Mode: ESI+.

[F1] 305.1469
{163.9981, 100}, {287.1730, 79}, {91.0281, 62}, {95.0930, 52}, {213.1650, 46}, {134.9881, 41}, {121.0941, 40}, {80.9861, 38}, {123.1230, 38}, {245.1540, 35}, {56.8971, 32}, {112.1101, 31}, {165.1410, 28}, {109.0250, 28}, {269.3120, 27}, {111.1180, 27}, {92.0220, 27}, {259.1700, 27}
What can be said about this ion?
Tentative composition C14H22N2NaO4+. This ion alone may not settle the call. It comes off at 750 s.

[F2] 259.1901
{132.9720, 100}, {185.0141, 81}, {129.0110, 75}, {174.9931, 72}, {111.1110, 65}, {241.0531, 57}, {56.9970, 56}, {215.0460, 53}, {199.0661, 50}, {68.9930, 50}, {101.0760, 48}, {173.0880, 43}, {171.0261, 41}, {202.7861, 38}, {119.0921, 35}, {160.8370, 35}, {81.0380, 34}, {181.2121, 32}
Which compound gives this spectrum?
No formula scored well. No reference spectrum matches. It comes off at 747 s.

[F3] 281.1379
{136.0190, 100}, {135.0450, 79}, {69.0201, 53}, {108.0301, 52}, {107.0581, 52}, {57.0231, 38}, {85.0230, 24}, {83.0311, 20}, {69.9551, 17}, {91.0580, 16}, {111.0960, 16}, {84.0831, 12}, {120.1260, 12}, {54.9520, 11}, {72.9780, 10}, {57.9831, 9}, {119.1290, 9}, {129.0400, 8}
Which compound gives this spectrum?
Composition C15H21O5+; not identified further. This scan alone may not settle the call. Much of the strong signal is not assigned to this ion. It comes off at 748 s.

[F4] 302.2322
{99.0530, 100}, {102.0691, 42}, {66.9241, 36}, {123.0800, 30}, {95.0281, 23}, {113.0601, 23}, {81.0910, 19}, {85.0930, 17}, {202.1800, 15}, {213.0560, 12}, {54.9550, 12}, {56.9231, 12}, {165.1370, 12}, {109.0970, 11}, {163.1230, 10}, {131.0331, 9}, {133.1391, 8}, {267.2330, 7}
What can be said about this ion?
Composition C16H32NO4+; not identified further. This scan alone may not settle the call. It comes off at 748 s.

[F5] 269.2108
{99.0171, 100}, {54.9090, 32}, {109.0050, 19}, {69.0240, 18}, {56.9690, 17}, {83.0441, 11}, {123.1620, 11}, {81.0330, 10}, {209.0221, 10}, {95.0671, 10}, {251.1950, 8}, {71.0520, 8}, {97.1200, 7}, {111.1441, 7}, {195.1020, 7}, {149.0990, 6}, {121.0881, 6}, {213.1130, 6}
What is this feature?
No formula scored well. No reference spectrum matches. It comes off at 749 s.

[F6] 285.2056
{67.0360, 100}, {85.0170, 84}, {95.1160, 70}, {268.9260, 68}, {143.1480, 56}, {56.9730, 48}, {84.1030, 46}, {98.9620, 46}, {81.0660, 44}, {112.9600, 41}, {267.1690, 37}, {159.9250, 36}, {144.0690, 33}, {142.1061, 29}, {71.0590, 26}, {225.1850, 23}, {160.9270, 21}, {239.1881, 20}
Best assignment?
No formula scored well. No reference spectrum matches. It comes off at 748 s.

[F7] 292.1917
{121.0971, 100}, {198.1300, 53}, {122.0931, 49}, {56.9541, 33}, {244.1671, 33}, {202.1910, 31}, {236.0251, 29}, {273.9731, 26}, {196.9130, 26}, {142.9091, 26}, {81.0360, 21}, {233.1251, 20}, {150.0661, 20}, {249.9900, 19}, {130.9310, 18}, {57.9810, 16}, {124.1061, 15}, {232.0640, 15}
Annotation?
No formula scored well. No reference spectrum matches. It comes off at 749 s.

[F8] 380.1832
{136.0610, 100} (C4H10NO4+), {124.0770, 15}, {264.1551, 10}, {286.3490, 7}, {250.9490, 4}, {334.2310, 4}, {218.1111, 4}, {202.0191, 4}, {100.9141, 3}, {161.9561, 3}, {239.1961, 3}, {344.4050, 3}, {257.9090, 3}, {286.0380, 3}, {95.0850, 3}, {351.1081, 3}, {83.0550, 3}, {317.2700, 2}
What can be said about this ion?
Tentative composition C21H27NNaO4+. This ion alone may not settle the call. It comes off at 750 s.

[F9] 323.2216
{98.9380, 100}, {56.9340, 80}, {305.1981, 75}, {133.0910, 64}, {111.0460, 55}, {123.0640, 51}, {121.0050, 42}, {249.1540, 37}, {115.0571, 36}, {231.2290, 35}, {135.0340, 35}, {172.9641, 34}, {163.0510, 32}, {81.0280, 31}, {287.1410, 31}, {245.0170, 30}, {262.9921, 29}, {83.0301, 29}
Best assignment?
Tentative composition C19H31O4+. Much of the strong signal is not assigned to this ion. It comes off at 752 s.

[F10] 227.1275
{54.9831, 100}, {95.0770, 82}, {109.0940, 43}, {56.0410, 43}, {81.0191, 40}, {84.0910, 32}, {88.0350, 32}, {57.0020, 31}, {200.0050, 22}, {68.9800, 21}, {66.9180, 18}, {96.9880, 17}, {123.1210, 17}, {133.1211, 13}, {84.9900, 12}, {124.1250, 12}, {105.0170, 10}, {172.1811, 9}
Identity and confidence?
Tentative composition C12H19O4+. This scan alone may not settle the call. Much of the strong signal is not assigned to this ion. It comes off at 749 s.

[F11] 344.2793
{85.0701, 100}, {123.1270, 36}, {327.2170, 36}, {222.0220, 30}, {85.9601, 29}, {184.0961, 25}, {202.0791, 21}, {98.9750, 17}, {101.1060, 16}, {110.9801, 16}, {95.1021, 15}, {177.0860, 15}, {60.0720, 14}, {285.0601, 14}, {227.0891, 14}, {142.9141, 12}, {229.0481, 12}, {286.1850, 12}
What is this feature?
Tentative composition C19H38NO4+. Much of the strong signal is not assigned to this ion. It comes off at 748 s.

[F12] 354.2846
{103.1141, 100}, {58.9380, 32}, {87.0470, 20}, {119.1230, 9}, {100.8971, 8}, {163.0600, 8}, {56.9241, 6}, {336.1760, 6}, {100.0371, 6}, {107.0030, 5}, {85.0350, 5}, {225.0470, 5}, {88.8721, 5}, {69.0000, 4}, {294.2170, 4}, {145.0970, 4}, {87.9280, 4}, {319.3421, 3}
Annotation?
Tentative composition C17H40NO6+. This scan alone may not settle the call. Much of the strong signal is not assigned to this ion. It comes off at 749 s.

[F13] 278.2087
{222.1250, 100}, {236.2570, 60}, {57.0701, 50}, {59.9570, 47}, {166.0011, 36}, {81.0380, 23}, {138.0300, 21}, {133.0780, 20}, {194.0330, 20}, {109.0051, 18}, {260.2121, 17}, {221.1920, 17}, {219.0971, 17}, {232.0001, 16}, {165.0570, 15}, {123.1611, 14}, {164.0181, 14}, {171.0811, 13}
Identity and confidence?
No formula scored well. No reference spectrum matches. It comes off at 749 s.

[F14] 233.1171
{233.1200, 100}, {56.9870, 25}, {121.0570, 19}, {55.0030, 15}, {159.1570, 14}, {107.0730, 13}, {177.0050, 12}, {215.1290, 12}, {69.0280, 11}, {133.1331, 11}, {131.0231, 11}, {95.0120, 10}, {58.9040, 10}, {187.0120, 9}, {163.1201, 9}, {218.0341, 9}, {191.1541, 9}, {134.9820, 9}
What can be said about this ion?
No formula scored well. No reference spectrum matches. It comes off at 750 s.

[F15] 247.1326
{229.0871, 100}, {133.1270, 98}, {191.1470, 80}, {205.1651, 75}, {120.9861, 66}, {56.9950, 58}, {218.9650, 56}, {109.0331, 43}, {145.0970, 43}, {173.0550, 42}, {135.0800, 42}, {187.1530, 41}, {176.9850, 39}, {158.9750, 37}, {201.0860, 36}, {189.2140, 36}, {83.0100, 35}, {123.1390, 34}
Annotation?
No formula scored well. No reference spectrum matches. It comes off at 750 s.

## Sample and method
Sample origin: Homo sapiens
MS platform: Orbitrap Eclipse
Preparation in this study: NIST SRM 1950 plasma lipid extract, capillary nanoLC, nanoelectrospray, Orbitrap Eclipse; data-dependent MS/MS acquired in Orbitrap or linear ion trap.
Sample: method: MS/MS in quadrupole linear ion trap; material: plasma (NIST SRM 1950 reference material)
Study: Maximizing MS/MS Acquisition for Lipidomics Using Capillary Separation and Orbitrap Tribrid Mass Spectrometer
